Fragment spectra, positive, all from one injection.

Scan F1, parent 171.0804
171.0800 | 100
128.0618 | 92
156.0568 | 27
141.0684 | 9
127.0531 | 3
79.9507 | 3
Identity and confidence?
Best ion formula, uncertain: C12H11O+. The call may need more than this one scan. (p = 0.61).
Fragment ions: 128.0618 C10H8+•; 156.0568 C11H8O+•; 171.0800 precursor

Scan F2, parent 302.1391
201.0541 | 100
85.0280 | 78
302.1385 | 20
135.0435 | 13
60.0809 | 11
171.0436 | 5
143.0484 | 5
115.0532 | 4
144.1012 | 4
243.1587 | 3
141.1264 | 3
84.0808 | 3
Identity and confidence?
[M+H]+ of C17H19NO4; a weak lead is O=C(C=CC=Cc1ccc2c(c1)OCO2)N1CCC(O)CC1 or something close to it. Likely class: Benzodioxoles. (p = 0.52).
Structure candidates for C17H19NO4 [M+H]+, most likely first: O=C(C=CC=Cc1ccc2c(c1)OCO2)N1CCCC(O)C1 27%; O=C(C=CC=Cc1ccc2c(c1)OCO2)N1CCC(O)CC1 24%; none of these 49%
Fragment ions: 60.0809 C3H10N+; 85.0280 C4H5O2+; 115.0532 C9H7+; 135.0435 C8H7O2+; 143.0484 C10H7O+; 171.0436 C11H7O2+; 201.0541 C12H9O3+; 302.1385 precursor

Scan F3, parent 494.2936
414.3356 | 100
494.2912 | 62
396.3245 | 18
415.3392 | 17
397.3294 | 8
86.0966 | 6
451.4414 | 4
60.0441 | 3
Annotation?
C27H44NO5S+; most likely C27H43NO5S as [M+H]+. No structure assigned. (p = 0.78).
Fragment ions: 86.0966 C5H12N+; 396.3245 C27H42NO+; 414.3356 C27H44NO2+; 494.2912 precursor

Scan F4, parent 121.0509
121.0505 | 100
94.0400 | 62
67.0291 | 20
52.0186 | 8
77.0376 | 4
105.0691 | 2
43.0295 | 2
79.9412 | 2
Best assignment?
[M+H]+ of C5H4N4, probably Purine, c1ncc2nc[nH]c2n1. (p = 0.86).
Structure candidates for C5H4N4 [M+H]+, most likely first: Purine, c1ncc2nc[nH]c2n1 86%; none of these 14%
Fragment ions: 52.0186 C3H2N+; 67.0291 C3H3N2+; 94.0400 C4H4N3+; 121.0505 precursor

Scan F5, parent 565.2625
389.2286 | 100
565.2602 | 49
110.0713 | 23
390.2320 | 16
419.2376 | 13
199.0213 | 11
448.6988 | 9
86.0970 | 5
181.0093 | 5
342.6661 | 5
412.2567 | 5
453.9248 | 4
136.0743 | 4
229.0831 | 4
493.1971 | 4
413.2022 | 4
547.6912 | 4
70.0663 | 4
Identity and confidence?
Best ion formula, uncertain: C27H42NaO11+. (p = 0.79).
Fragment ions: 199.0213 C6H8NaO6+; 229.0831 C12H14NaO3+; 389.2286 C21H34NaO5+; 413.2022 C17H33O11+; 565.2602 precursor

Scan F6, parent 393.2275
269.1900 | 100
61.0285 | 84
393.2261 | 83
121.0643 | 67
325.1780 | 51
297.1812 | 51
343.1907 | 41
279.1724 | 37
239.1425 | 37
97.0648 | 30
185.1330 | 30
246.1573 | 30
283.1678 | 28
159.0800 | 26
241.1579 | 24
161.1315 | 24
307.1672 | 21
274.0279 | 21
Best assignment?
C22H33O6+; most likely C22H32O6 as [M+H]+. No structure assigned. (p = 0.73).
Fragment ions: 61.0285 C2H5O2+; 97.0648 C6H9O+; 121.0643 C8H9O+; 159.0800 C11H11O+; 161.1315 C12H17+; 185.1330 C14H17+; 241.1579 C17H21O+; 269.1900 C19H25O+; 283.1678 C19H23O2+; 325.1780 C21H25O3+; 343.1907 C21H27O4+; 393.2261 precursor

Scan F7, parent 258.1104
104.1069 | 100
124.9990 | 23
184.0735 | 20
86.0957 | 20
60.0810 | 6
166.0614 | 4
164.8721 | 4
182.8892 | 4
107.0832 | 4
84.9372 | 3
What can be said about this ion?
Fragments with one fitting formula: 104.1069 C5H14NO+, 86.0957 C5H12N+, 60.0810 C3H10N+. Often a marker: 104.1069 (choline); isomers are possible. Ranked ion formulas (unconfirmed): C8H21NO6P+ (51% of fragment height). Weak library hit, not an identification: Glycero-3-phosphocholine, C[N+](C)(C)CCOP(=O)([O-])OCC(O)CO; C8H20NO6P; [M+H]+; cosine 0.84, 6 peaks.

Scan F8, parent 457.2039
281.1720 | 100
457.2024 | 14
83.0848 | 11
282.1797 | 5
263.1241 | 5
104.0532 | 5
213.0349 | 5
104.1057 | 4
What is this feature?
Losses from the precursor: C6H8O6 to 281.1720. Fragments with one fitting formula: 83.0848 C6H11+.

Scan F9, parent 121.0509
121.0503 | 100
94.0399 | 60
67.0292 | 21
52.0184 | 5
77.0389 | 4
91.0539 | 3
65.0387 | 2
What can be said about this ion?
[M+H]+ of C5H4N4, probably Purine, c1ncc2nc[nH]c2n1. (p = 0.85).
Structure candidates for C5H4N4 [M+H]+, most likely first: Purine, c1ncc2nc[nH]c2n1 85%; none of these 15%
Fragment ions: 52.0184 C3H2N+; 67.0292 C3H3N2+; 94.0399 C4H4N3+; 121.0503 precursor

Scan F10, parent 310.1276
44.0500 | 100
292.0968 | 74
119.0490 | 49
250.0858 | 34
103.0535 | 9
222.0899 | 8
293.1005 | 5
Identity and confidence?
Fragments with one fitting formula: 103.0535 C8H7+, 44.0500 C2H6N+.

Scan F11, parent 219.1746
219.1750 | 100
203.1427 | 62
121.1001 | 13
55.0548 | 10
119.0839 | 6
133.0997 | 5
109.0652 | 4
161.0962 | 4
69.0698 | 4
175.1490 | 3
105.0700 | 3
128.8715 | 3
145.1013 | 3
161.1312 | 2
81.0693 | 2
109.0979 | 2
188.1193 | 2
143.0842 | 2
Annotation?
[M+H-H2O]+ of C15H24O2; best candidate, uncertain: 3,5-Di-tert-butyl-4-hydroxybenzyl alcohol, CC(C)(C)c1cc(CO)cc(C(C)(C)C)c1O. Likely class: Benzene and substituted derivatives. (p = 0.64).
Structure candidates for C15H24O2 [M+H-H2O]+, most likely first: 3,5-Di-tert-butyl-4-hydroxybenzyl alcohol, CC(C)(C)c1cc(CO)cc(C(C)(C)C)c1O 64%; 2,6-di-tert-butyl-4-methoxyphenol, COc1cc(C(C)(C)C)c(O)c(C(C)(C)C)c1 3%; none of these 33%
Fragment ions: 55.0548 C4H7+; 69.0698 C5H9+; 105.0700 C8H9+; 109.0652 C7H9O+; 121.1001 C9H13+; 145.1013 C11H13+; 161.0962 C11H13O+; 203.1427 C14H19O+; 219.1750 precursor

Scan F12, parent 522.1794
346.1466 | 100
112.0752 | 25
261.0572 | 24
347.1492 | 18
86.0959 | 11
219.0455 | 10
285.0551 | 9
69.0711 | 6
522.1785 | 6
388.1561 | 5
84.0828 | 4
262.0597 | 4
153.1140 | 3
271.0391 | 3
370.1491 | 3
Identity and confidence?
Best ion formula, uncertain: C25H32NO9S+. (p = 0.71).
Fragment ions: 86.0959 C5H12N+; 112.0752 C6H10NO+; 261.0572 C14H13O3S+; 346.1466 C19H24NO3S+; 388.1561 C21H26NO4S+; 522.1785 precursor

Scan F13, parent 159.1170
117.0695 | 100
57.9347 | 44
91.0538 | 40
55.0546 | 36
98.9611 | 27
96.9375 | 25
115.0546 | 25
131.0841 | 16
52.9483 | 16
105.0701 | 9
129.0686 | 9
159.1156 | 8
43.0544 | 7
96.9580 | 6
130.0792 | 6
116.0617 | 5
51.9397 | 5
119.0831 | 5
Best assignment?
Best ion formula, uncertain: C12H15+. The call may need more than this one scan. (p = 0.82).
Fragment ions: 43.0544 C3H7+; 55.0546 C4H7+; 91.0538 C7H7+; 105.0701 C8H9+; 115.0546 C9H7+; 117.0695 C9H9+; 159.1156 precursor

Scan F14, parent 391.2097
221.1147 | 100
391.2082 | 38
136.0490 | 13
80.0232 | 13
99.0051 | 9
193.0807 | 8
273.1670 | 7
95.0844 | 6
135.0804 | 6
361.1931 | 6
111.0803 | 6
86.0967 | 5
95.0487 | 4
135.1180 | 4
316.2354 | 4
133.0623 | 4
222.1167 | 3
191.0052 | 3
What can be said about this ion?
Best ion formula, uncertain: C20H32NaO6+. (p = 0.83).
Fragment ions: 95.0487 C6H7O+; 95.0844 C7H11+; 99.0051 C2H4NaO3+; 111.0803 C7H11O+; 135.0804 C9H11O+; 221.1147 C11H18NaO3+; 273.1670 C12H26NaO5+; 391.2082 precursor

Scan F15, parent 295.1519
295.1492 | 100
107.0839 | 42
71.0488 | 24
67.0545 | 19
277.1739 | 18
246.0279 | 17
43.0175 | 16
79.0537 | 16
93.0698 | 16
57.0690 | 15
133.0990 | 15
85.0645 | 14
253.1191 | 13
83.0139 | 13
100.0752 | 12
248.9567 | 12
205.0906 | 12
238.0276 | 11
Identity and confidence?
Losses from the precursor: C6H10O5 to 133.0990. Fragments with one fitting formula: 93.0698 C7H9+, 85.0645 C5H9O+, 79.0537 C6H7+, 71.0488 C4H7O+, 67.0545 C5H7+, 43.0175 C2H3O+.

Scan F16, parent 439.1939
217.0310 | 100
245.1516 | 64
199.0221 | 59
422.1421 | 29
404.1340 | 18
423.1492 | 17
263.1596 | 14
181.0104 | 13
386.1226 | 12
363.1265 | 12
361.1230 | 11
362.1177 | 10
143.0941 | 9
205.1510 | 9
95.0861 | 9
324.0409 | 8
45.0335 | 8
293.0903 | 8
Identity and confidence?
Best ion formula, uncertain: C20H32NaO9+. (p = 0.79).
Fragment ions: 45.0335 C2H5O+; 95.0861 C7H11+; 181.0104 C6H6NaO5+; 217.0310 C6H10NaO7+; 245.1516 C14H22NaO2+

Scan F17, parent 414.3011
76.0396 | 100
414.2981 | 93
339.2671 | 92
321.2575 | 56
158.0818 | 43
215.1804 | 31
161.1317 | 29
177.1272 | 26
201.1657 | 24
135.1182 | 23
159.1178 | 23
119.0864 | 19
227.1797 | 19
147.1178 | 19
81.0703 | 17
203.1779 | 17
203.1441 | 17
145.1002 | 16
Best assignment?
[M+H-2H2O]+ of C26H43NO5, probably Glycoursodeoxycholic acid, CC(CCC(=O)NCC(=O)O)C1CCC2C3C(O)CC4CC(O)CCC4(C)C3CCC12C. Likely class: Steroids and steroid derivatives. (p = 0.79).
Structure candidates for C26H43NO5 [M+H-2H2O]+, most likely first: Glycoursodeoxycholic acid, CC(CCC(=O)NCC(=O)O)C1CCC2C3C(O)CC4CC(O)CCC4(C)C3CCC12C 79%; glycodeoxycholic acid, CC(CCC(=O)NCC(=O)O)C1CCC2C3CCC4CC(O)CCC4(C)C3CC(O)C12C 3%; Glycohyodeoxycholic acid, CC(CCC(=O)NCC(=O)O)C1CCC2C3CC(O)C4CC(O)CCC4(C)C3CCC12C 3%; none of these 15%
Fragment ions: 76.0396 C2H6NO2+; 81.0703 C6H9+; 145.1002 C11H13+; 158.0818 C7H12NO3+ (*C(C)CCC(=O)NCC(=O)O); 161.1317 C12H17+; 177.1272 C12H17O+; 227.1797 C17H23+; 321.2575 C24H33+; 339.2671 C24H35O+; 414.2981 precursor

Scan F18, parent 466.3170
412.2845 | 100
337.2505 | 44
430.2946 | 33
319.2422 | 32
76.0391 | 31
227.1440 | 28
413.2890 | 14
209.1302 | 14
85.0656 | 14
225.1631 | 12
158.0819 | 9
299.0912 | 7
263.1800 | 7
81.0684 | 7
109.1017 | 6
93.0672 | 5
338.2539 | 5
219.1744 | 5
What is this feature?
[M+H]+ of C26H43NO6; best candidate, uncertain: glycocholic acid, CC(CCC(=O)NCC(=O)O)C1CCC2C3C(O)CC4CC(O)CCC4(C)C3CC(O)C12C. Likely class: Steroids and steroid derivatives. (p = 0.69).
Structure candidates for C26H43NO6 [M+H]+, most likely first: glycocholic acid, CC(CCC(=O)NCC(=O)O)C1CCC2C3C(O)CC4CC(O)CCC4(C)C3CC(O)C12C 69%; CC(CCC(=O)NCC(=O)O)C1CCC2C3(O)CCC4CC(O)CCC4(C)C3CC(O)C12C 6%; none of these 25%
Fragment ions: 76.0391 C2H6NO2+; 85.0656 C5H9O+; 109.1017 C8H13+; 158.0819 C7H12NO3+; 219.1744 C15H23O+; 225.1631 C17H21+; 319.2422 C24H31+; 412.2845 C26H38NO3+; 430.2946 C26H40NO4+

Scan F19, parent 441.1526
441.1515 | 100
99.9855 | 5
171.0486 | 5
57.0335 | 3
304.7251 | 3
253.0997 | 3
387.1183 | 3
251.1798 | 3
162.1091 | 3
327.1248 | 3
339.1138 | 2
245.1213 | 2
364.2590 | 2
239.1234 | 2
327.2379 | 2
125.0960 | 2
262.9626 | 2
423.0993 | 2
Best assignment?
Fragments with one fitting formula: 125.0960 C8H13O+, 57.0335 C3H5O+.

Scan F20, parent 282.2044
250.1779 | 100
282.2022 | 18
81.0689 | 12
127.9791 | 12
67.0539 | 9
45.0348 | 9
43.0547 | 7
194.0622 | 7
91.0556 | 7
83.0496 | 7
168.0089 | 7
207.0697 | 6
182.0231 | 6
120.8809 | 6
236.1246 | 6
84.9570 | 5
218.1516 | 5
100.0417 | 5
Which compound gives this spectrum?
Losses from the precursor: CH4O to 250.1779. Fragments with one fitting formula: 67.0539 C5H7+, 43.0547 C3H7+.

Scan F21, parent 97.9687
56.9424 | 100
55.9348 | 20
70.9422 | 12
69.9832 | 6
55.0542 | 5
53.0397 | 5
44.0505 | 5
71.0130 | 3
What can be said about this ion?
Reads as inorganic or metal-containing ion. (p = 0.80).

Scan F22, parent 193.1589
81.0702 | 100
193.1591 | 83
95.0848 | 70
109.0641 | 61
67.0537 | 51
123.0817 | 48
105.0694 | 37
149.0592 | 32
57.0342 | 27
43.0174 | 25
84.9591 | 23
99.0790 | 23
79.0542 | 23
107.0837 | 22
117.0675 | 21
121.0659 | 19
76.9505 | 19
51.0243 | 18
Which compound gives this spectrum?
Fragments with one fitting formula: 105.0694 C8H9+, 95.0848 C7H11+, 81.0702 C6H9+, 79.0542 C6H7+, 67.0537 C5H7+, 43.0174 C2H3O+.

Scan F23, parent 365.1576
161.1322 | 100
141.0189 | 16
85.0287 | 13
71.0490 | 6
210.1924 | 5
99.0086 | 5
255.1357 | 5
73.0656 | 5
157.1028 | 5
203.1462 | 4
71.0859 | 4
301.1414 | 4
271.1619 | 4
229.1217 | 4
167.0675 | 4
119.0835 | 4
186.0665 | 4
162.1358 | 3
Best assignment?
Fragments with one fitting formula: 161.1322 C12H17+, 85.0287 C4H5O2+, 71.0490 C4H7O+.

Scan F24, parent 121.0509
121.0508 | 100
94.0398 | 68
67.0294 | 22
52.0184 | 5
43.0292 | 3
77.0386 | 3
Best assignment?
[M+H]+ of C5H4N4, probably Purine, c1ncc2nc[nH]c2n1. (p = 0.85).
Structure candidates for C5H4N4 [M+H]+, most likely first: Purine, c1ncc2nc[nH]c2n1 85%; none of these 15%
Fragment ions: 52.0184 C3H2N+; 67.0294 C3H3N2+; 94.0398 C4H4N3+; 121.0508 precursor

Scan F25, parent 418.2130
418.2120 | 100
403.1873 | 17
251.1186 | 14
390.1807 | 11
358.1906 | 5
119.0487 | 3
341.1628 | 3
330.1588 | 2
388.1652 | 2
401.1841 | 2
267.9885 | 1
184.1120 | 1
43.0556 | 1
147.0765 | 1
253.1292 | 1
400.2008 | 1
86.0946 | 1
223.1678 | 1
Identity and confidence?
[M+H]+ of C25H27N3O3; a weak lead is CCOc1ccc(-n2c(C)c3c(C)nnc(-c4ccc(OC)cc4)c3c2C)c(OC)c1 or something close to it. (p = 0.51).
Structure candidates for C25H27N3O3 [M+H]+, most likely first: CCOc1cc2c(cc1OC)C(c1ccc(-n3ccnc3)cc1)=NC1CCC(O)CC21 7%; CCOc1ccc(-n2c(C)c3c(C)nnc(-c4ccc(OC)cc4)c3c2C)c(OC)c1 4%; CCOc1ccc(-n2c(C)c3c(C)nnc(-c4ccc(OC)cc4OC)c3c2C)cc1 3%; none of these 86%
Fragment ions: 119.0487 C8H7O+; 147.0765 C5H11N2O3+; 184.1120 C13H14N+; 251.1186 C16H15N2O+; 330.1588 C21H20N3O+; 358.1906 C23H24N3O+; 388.1652 C23H22N3O3+; 390.1807 C23H24N3O3+; 400.2008 C25H26N3O2+; 401.1841 C25H25N2O3+; 403.1873 C24H25N3O3+•; 418.2120 precursor

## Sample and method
Species: Homo sapiens
Mass spectrometer: 6545 Q-TOF LC/MS
Sample: dose: 10 uL injection
Data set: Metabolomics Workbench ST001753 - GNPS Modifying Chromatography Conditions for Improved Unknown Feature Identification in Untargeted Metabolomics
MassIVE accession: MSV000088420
